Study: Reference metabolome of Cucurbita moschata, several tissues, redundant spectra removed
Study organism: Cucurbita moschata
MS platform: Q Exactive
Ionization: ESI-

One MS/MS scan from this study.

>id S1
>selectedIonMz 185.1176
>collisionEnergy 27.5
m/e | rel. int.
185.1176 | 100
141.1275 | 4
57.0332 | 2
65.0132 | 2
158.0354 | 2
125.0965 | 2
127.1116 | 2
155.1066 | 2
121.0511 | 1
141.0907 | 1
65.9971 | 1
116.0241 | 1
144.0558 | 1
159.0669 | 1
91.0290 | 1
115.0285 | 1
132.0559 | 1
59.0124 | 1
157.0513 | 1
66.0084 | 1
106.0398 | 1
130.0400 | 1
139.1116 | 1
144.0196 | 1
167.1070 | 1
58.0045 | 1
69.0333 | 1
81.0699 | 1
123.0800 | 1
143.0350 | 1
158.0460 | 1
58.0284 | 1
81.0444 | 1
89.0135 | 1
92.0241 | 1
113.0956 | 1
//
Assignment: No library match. No confident formula. Neutral losses: CH2O to 155.1066, CO2 to 141.1275, CH2O2 to 139.1116, C2H4O2 to 125.0965.
